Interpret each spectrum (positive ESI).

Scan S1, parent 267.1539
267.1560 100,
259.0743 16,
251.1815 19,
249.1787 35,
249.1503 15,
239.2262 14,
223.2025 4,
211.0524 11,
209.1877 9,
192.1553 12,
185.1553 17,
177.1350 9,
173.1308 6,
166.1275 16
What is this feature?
Best ion formula, uncertain: C13H24NaO4+. A better scan would help confirm this. Some main peaks are unassigned, so the spectrum may be mixed. Eluted at 4.5 min.

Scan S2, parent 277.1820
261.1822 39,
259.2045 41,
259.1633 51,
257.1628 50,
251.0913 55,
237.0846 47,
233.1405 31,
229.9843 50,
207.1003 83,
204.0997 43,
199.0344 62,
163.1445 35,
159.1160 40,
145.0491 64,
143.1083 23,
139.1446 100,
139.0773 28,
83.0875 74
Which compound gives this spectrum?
Best ion formula, uncertain: C14H29O3S+. A better scan would help confirm this. Some main peaks are unassigned, so the spectrum may be mixed. Eluted at 4.5 min.

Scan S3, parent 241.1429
241.1424 39 C13H21O4+ (precursor),
228.1317 18,
227.1281 100 C12H19O4+ loss of CH2,
225.1136 7 C12H17O4+ loss of CH4,
224.1267 13,
223.1668 26,
205.1851 26,
164.0822 13,
163.1071 15,
163.0729 8,
155.0459 14,
99.0792 17 C6H11O+
Annotation?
Best ion formula, uncertain: C13H21O4+. A better scan would help confirm this. Eluted at 4.5 min.
Ranked candidates for C13H20O4 [M+H]+: CCCCCC1CC(O)=CC(=O)C1C(=O)OC (0.07); methyl 7-(2,5-dioxocyclopentyl)heptanoate, COC(=O)CCCCCCC1C(=O)CCC1=O (0.03); other (0.90)

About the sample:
Organism or sample type: Homo sapiens
MS platform: maXis
Preparation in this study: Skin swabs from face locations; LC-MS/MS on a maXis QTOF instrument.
Sample metadata: treatment: Colgate facial cleanser; material: facial skin swab; time: day 1, 24 hours after first use
Project: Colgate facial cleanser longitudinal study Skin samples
